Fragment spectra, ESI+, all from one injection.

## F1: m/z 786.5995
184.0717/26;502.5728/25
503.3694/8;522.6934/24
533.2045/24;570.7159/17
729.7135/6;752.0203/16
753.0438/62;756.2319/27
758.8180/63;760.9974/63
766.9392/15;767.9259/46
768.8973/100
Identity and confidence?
Best ion formula, uncertain: C44H85NO8P+. Elutes at 73.9 min.

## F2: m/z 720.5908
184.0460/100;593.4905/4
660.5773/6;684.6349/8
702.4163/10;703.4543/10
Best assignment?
Ion formula C40H83NO7P+; adduct and structure open. Elutes at 77.3 min.

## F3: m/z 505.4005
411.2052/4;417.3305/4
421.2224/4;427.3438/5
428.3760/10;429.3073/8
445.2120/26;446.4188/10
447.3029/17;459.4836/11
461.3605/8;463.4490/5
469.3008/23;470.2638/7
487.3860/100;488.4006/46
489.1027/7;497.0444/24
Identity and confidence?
Best ion formula, uncertain: C30H53N2O4+. Elutes at 77.0 min.

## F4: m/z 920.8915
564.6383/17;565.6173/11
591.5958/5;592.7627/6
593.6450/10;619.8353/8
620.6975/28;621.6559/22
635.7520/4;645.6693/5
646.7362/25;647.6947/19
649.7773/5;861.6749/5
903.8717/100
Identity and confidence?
Best ion formula, uncertain: C59H116NO5+. The selected precursor is its M+2 isotope peak. Elutes at 73.0 min.

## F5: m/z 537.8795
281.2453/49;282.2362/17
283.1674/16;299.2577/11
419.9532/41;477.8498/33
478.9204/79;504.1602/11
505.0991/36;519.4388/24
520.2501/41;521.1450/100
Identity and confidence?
Reads as inorganic or metal-containing ion. A better scan would help confirm this. Estimated probability 0.78. Elutes at 76.3 min.

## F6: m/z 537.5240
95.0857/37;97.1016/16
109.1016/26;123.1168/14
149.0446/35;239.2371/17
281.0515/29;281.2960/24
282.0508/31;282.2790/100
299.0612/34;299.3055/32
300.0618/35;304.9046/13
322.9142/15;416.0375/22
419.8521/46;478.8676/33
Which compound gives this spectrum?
Small ions: 149.0446 C5H9O5+, 123.1168 C9H15+, 109.1016 C8H13+, 97.1016 C7H13+, 95.0857 C7H11+. Elutes at 72.9 min.

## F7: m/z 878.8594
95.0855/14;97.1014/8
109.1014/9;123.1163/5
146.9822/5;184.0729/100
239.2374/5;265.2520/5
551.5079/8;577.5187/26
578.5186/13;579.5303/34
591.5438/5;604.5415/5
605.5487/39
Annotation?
Small ions: 109.1014 C8H13+, 97.1014 C7H13+, 95.0855 C7H11+. Elutes at 72.7 min.

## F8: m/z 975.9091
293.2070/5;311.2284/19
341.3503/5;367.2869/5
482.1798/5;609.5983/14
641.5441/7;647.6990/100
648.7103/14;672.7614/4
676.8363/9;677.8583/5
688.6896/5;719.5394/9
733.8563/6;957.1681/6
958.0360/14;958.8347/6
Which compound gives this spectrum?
Best ion formula, uncertain: C62H120NO6+. The selected precursor is its M+1 isotope peak. Elutes at 72.8 min.

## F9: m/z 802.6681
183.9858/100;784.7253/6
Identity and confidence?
Best ion formula, uncertain: C46H93NO7P+. A better scan would help confirm this. Some main peaks are unassigned, so the spectrum may be mixed. Elutes at 78.7 min.

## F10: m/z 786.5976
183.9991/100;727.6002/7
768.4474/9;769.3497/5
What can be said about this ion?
Best ion formula, uncertain: C44H85NO8P+. A better scan would help confirm this. Elutes at 80.5 min.

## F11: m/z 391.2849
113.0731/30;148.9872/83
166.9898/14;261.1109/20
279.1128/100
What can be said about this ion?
Best ion formula, uncertain: C24H39O4+. A better scan would help confirm this. Some main peaks are unassigned, so the spectrum may be mixed. Elutes at 80.4 min.

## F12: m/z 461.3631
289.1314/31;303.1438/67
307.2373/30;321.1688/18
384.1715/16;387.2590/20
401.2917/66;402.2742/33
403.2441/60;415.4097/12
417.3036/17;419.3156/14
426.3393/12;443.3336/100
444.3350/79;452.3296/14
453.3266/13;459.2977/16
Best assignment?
Mass differences fit NH3 to 444.3350, C3H6 to 419.3156. Elutes at 82.0 min.

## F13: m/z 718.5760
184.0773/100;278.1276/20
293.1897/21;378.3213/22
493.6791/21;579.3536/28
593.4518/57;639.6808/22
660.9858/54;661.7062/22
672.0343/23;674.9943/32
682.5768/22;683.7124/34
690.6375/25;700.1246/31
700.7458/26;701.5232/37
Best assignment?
Best ion formula, uncertain: C40H81NO7P+. Elutes at 78.1 min.

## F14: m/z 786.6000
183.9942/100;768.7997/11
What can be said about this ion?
Best ion formula, uncertain: C44H85NO8P+. Class: Glycerophospholipids. Estimated probability 0.72. Elutes at 75.1 min.

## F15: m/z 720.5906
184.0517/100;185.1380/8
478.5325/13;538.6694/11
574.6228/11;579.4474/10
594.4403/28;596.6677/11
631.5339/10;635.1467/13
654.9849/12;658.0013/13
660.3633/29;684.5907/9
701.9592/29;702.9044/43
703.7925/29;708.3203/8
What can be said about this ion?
A weak lead: PC O-32:0, C40H82NO7P, [M+H]+. Elutes at 79.5 min.

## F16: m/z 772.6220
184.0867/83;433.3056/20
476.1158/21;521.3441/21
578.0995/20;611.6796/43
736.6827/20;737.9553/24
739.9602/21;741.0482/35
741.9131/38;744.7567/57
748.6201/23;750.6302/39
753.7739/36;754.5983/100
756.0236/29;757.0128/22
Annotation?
Best ion formula, uncertain: C44H87NO7P+. Elutes at 74.0 min.

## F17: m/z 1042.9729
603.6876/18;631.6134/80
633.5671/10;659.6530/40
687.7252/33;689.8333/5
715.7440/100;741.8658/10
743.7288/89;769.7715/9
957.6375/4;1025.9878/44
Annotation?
Best ion formula, uncertain: C67H128NO6+. Elutes at 73.7 min.

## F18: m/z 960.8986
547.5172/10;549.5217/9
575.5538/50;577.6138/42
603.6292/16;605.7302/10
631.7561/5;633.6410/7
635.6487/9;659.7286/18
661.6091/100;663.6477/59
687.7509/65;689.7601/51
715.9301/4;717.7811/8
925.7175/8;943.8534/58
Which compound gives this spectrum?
Best ion formula, uncertain: C61H118NO6+. A better scan would help confirm this. Elutes at 73.0 min.

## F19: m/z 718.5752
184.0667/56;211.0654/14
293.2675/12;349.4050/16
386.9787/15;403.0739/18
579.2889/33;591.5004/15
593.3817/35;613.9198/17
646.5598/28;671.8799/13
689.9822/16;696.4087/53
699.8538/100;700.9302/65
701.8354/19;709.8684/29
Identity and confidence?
Best ion formula, uncertain: C40H81NO7P+. Elutes at 75.1 min.

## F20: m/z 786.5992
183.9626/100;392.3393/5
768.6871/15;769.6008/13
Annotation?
Best ion formula, uncertain: C44H85NO8P+. A better scan would help confirm this. Elutes at 77.2 min.

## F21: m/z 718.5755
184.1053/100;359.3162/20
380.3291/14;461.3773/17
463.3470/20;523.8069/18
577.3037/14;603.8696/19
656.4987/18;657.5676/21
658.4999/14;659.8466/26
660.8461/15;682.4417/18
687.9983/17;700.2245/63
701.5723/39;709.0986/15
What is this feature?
Best ion formula, uncertain: C40H81NO7P+. Elutes at 81.0 min.

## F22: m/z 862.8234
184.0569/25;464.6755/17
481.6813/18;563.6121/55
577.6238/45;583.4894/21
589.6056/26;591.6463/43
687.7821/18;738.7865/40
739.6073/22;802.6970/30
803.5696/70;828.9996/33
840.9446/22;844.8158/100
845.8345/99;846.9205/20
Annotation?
Best ion formula, uncertain: C55H108NO5+. Elutes at 77.6 min.

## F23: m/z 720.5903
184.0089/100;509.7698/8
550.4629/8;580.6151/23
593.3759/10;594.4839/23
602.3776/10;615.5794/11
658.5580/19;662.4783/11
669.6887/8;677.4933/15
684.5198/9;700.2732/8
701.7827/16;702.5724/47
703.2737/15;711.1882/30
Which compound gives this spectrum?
Best ion formula, uncertain: C40H83NO7P+. Elutes at 78.3 min.

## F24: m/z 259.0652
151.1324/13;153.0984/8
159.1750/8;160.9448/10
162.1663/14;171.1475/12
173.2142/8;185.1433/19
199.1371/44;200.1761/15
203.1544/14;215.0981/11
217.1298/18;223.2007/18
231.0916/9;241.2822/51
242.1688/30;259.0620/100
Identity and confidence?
Unassigned. Elutes at 81.6 min.

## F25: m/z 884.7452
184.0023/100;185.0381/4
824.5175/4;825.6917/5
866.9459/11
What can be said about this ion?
Best ion formula, uncertain: C52H103NO7P+. A better scan would help confirm this. Elutes at 79.3 min.

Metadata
Organism: Homo sapiens
Instrument: LTQ Orbitrap Velos
Study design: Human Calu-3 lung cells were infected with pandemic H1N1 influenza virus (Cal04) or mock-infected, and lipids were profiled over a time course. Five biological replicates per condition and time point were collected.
Treatment: mock infection
Material: cultured lung cells, lipid extract
Time: 36 h
Method: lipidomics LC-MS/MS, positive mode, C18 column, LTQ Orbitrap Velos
Strain: Calu-3
Extract: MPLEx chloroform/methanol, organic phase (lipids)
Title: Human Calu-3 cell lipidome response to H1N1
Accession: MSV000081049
